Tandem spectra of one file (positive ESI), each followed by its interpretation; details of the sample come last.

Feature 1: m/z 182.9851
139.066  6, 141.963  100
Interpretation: Likely inorganic or metal-containing ion. Estimated probability 0.65. Retention 1380 s. Collision energy 35.

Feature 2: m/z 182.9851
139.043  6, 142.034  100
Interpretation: Likely inorganic or metal-containing ion. A better scan would help confirm this. Estimated probability 0.78. Retention 1383 s. Collision energy 35.

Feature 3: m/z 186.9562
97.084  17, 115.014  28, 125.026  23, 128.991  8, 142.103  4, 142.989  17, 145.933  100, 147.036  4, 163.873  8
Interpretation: Likely inorganic or metal-containing ion. A better scan would help confirm this. Estimated probability 0.78. Retention 1384 s. Collision energy 35.

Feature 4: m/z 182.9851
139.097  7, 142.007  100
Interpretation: Likely inorganic or metal-containing ion. A better scan would help confirm this. Estimated probability 0.78. Retention 1385 s. Collision energy 35.

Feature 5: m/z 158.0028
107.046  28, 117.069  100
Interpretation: Likely inorganic or metal-containing ion. A better scan would help confirm this. Estimated probability 0.78. Retention 1387 s. Collision energy 35.

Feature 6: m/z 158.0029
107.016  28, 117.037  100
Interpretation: Likely inorganic or metal-containing ion. A better scan would help confirm this. Estimated probability 0.78. Retention 1390 s. Collision energy 35.

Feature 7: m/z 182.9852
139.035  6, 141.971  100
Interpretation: Likely inorganic or metal-containing ion. A better scan would help confirm this. Estimated probability 0.78. Retention 1390 s. Collision energy 35.

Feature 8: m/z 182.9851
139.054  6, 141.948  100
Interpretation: Likely inorganic or metal-containing ion. Estimated probability 0.80. Retention 1393 s. Collision energy 35.

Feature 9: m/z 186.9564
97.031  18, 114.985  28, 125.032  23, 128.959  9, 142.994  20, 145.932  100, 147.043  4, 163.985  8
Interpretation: Likely inorganic or metal-containing ion. A better scan would help confirm this. Estimated probability 0.78. Retention 1394 s. Collision energy 35.

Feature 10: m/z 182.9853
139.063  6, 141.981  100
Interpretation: Likely inorganic or metal-containing ion. Estimated probability 0.65. Retention 1395 s. Collision energy 35.

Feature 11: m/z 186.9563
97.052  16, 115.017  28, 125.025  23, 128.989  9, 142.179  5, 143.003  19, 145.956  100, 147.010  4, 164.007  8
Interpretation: Likely inorganic or metal-containing ion. A better scan would help confirm this. Estimated probability 0.78. Retention 1396 s. Collision energy 35.

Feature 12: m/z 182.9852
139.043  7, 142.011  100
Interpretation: Likely inorganic or metal-containing ion. A better scan would help confirm this. Estimated probability 0.78. Retention 1397 s. Collision energy 35.

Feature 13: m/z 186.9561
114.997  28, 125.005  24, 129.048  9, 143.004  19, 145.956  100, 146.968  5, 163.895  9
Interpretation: Likely inorganic or metal-containing ion. A better scan would help confirm this. Estimated probability 0.78. Retention 1399 s. Collision energy 35.

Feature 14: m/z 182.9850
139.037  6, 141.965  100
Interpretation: Likely inorganic or metal-containing ion. A better scan would help confirm this. Estimated probability 0.78. Retention 1400 s. Collision energy 35.

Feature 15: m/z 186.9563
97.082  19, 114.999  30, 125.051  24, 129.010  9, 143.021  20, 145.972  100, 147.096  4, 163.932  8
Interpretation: Likely inorganic or metal-containing ion. A better scan would help confirm this. Estimated probability 0.78. Retention 1401 s. Collision energy 35.

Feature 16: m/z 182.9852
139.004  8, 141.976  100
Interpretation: Likely inorganic or metal-containing ion. A better scan would help confirm this. Estimated probability 0.78. Retention 1403 s. Collision energy 35.

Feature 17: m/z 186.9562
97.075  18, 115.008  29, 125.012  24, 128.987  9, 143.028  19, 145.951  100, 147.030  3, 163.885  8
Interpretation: Likely inorganic or metal-containing ion. A better scan would help confirm this. Estimated probability 0.78. Retention 1404 s. Collision energy 35.

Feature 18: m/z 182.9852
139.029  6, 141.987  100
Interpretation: Likely inorganic or metal-containing ion. Estimated probability 0.80. Retention 1405 s. Collision energy 35.

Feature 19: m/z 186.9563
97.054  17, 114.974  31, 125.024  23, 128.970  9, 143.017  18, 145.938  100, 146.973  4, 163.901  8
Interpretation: Likely inorganic or metal-containing ion. A better scan would help confirm this. Estimated probability 0.78. Retention 1406 s. Collision energy 35.

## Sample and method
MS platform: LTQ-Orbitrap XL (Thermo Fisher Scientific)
Sample metadata: blank or medium control
Study: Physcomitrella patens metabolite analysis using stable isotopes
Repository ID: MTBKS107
